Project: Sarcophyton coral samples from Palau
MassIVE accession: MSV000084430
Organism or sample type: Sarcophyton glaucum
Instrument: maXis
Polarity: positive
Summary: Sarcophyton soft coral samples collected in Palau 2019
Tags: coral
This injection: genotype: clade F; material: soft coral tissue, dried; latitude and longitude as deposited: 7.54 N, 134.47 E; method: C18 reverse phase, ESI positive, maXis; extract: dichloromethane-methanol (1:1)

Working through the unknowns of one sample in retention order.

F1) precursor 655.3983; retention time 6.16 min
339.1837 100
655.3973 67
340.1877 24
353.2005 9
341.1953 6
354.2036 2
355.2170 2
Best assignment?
Ion formula C40H56NaO6+; adduct and structure open. Much of the strong signal is not assigned to this ion.

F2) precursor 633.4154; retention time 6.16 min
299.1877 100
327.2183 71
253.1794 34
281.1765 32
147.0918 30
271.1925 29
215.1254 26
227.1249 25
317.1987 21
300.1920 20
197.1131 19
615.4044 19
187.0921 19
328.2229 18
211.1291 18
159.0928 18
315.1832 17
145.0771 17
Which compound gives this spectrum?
Ion formula C40H57O6+; adduct and structure open. Another ion of the same compound would help confirm this.

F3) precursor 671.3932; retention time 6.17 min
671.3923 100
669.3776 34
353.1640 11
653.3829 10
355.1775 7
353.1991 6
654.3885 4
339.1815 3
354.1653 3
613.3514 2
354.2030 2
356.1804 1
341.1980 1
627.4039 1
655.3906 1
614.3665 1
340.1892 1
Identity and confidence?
Ion formula probably C40H56NaO7+. Another ion of the same compound would help confirm this.

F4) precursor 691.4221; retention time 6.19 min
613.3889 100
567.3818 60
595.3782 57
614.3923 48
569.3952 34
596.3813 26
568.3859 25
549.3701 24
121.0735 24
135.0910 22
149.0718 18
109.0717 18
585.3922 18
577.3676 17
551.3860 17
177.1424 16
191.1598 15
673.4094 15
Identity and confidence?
Ion formula probably C42H59O8+. A better scan would help confirm this.

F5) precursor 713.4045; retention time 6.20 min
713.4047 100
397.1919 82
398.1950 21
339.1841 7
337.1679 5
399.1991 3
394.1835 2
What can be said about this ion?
Ion formula probably C42H58NaO8+. Another ion of the same compound would help confirm this.

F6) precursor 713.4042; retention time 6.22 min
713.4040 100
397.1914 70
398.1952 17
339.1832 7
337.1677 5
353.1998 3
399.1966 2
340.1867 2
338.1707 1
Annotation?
Ion formula probably C42H58NaO8+. Another ion of the same compound would help confirm this.

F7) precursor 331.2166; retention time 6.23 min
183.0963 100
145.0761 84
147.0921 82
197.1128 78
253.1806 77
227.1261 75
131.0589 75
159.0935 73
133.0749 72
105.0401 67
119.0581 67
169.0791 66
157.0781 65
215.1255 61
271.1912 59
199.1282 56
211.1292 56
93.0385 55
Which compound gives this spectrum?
Low-mass fragments fit 147.0921 C9H11N2+, 145.0761 C9H9N2+. Formula: undetermined. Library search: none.

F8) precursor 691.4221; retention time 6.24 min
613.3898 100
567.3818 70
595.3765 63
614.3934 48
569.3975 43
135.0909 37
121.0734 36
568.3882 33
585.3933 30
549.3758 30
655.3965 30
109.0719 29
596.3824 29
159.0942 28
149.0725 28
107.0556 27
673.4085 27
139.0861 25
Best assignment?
Ion formula probably C42H59O8+. A better scan would help confirm this.
